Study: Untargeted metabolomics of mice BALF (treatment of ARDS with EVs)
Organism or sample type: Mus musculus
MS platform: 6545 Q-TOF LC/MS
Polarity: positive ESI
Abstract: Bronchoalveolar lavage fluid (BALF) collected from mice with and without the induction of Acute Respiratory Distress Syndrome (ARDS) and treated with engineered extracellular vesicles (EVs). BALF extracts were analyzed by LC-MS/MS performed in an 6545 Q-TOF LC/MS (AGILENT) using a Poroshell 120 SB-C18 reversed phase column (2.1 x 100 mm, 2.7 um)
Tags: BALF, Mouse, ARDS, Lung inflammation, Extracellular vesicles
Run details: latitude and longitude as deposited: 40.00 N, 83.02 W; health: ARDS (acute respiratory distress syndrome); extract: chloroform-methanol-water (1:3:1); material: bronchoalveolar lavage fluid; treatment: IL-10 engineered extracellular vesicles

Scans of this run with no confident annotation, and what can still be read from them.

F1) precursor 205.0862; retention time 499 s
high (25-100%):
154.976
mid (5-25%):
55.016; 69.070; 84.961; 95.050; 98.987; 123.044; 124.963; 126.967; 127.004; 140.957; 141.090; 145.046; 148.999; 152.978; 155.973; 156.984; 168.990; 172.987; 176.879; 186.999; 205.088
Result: No formula scored well. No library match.

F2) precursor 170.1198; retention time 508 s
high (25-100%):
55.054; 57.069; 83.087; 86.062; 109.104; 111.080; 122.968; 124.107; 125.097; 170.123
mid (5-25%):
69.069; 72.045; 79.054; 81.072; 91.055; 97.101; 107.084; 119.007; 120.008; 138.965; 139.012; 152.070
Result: Best ion formula, uncertain: C9H16NO2+. This ion alone may not settle the call.

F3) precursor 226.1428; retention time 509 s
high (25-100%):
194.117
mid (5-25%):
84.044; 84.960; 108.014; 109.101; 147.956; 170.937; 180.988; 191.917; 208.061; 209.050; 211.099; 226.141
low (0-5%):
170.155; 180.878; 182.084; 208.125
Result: Precursor loses CH4O to 194.117. No formula scored well. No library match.

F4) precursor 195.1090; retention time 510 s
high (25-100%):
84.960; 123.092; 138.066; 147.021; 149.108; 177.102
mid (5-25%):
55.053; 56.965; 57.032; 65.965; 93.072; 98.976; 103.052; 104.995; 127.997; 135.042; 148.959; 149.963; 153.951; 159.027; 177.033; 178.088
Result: No formula scored well. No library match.

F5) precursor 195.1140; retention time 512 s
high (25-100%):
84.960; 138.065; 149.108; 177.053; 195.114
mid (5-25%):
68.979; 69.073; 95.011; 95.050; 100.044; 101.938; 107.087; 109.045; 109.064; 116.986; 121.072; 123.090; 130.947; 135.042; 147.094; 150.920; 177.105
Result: C10H15N2O2+; most likely C10H14N2O2 as [M+H]+. No structure assigned.

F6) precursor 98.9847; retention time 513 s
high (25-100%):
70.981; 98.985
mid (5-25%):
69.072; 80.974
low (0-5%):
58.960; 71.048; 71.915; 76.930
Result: Reads as inorganic or metal-containing ion.

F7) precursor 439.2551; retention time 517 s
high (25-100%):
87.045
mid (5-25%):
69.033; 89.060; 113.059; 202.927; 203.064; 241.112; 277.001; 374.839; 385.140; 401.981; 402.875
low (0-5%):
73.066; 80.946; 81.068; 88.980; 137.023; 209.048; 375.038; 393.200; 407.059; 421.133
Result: C20H39O10+; most likely C20H38O10 as [M+H]+. No structure assigned. This scan alone may not settle the call.
Annotated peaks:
- 69.033 C4H5O+
- 73.066 C4H9O+
- 87.045 C4H7O2+
- 89.060 C4H9O2+
- 113.059 C6H9O2+
- 137.023 C7H5O3+
Ranked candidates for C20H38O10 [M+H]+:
- C=C(C)C(=O)OCCOCCOCCOCCOCCOCCOCCOCCO 0.05
- C=COCCOCCOCCOCCOCCOCCOCCOCCOC(C)=O 0.04
- CC(=O)OCCOCCOCCOCCOCCOCCOCC1COC(C)(C)O1 (in silico) 0.03
- something else 0.88

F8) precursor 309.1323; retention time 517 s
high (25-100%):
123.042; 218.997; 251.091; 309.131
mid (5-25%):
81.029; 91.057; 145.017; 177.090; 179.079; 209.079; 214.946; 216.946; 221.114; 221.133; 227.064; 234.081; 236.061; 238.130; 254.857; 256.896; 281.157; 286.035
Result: Precursor loses C5H8O4 to 177.090. No formula scored well. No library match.

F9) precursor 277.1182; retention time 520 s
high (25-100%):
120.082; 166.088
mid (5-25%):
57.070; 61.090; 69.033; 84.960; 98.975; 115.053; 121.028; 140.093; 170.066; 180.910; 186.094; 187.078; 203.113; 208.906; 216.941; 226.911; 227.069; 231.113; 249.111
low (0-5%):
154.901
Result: Precursor loses CH2O2 to 231.113. Formula candidates: C14H17N2O4+, score 0.55. If right, neutral C14H16N2O4, [M+H]+. Assuming C14H17N2O4+: assigned ions: 231.113 C13H15N2O2+, 166.088 C9H12NO2+, 121.028 C7H5O2+, 120.082 C8H10N+, 69.033 C4H5O+, 57.070 C4H9+. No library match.

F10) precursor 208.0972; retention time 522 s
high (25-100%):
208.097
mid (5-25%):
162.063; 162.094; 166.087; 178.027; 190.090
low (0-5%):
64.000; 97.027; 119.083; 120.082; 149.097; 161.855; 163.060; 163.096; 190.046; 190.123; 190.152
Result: Likely N-acetylphenylalanine, CC(=O)NC(Cc1ccccc1)C(=O)O (C11H13NO3, [M+H]+).

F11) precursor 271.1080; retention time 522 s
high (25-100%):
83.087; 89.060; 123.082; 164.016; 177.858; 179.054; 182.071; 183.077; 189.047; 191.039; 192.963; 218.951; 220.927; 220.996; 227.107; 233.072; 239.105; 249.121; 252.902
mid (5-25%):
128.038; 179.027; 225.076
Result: No formula scored well. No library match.

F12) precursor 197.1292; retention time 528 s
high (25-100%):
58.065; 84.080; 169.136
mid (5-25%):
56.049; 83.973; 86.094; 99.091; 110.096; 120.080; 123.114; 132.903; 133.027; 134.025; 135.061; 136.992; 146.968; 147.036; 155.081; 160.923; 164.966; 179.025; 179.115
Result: C10H17N2O2+; most likely C10H16N2O2 as [M+H]+. No structure assigned.

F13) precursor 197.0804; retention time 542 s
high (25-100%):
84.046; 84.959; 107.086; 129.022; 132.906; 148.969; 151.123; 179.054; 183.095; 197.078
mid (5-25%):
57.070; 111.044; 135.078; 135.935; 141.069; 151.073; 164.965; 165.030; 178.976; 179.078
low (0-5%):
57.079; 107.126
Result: No formula scored well. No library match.

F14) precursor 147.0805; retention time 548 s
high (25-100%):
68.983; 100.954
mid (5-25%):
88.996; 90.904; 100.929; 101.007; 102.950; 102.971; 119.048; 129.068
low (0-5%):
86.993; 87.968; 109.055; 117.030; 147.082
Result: Best ion formula, uncertain: C10H11O+. This ion alone may not settle the call. Some main peaks are unassigned, so the spectrum may be mixed.

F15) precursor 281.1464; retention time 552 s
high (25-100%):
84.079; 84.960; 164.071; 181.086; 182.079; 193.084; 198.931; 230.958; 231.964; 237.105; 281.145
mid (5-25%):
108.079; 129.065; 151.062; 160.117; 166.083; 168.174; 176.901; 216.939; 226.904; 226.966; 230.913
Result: No formula scored well. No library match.

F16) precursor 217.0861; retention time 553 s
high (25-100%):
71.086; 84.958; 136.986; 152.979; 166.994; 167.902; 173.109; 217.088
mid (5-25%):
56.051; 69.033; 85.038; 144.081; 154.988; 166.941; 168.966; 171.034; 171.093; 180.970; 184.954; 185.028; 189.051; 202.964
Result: No formula scored well. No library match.

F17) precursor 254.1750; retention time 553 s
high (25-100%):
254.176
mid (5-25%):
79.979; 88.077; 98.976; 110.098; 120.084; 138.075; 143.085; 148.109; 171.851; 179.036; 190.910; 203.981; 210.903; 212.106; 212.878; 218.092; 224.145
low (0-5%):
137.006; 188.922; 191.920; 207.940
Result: No formula scored well. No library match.

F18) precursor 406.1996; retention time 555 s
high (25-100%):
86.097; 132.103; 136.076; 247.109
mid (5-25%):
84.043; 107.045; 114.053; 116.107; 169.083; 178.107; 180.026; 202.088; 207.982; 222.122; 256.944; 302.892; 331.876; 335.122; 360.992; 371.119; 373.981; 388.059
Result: C20H28N3O6+; most likely C20H27N3O6 as [M+H]+. No structure assigned.
Annotated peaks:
- 86.097 C5H12N+
- 107.045 C2H7N2O3+
- 116.107 C6H14NO+
- 132.103 C6H14NO2+
- 136.076 C8H10NO+
- 169.083 C4H13N2O5+
- 178.107 C7H16NO4+
- 180.026 C3H6N3O6+
- 202.088 C12H12NO2+
- 247.109 C13H15N2O3+
- 335.122 C16H19N2O6+

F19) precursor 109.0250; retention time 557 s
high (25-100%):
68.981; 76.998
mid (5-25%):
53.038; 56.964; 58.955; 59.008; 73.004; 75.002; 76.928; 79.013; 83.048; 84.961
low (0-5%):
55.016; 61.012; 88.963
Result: Precursor loses CH4O to 76.998, 2 H2O to 73.004. No formula scored well. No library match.

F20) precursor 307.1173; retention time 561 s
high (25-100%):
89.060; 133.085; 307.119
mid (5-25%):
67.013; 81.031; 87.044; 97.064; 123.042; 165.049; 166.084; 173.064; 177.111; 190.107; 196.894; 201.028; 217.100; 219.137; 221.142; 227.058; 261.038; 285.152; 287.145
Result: No formula scored well. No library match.

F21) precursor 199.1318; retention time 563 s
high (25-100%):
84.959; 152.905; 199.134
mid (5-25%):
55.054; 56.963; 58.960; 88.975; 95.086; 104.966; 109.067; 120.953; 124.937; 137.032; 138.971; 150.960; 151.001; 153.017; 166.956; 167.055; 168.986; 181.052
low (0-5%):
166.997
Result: No formula scored well. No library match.

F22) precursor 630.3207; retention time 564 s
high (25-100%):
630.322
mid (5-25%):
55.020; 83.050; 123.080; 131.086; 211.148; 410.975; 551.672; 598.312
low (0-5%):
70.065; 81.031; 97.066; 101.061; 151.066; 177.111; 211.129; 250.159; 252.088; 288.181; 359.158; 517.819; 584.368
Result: No formula scored well. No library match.
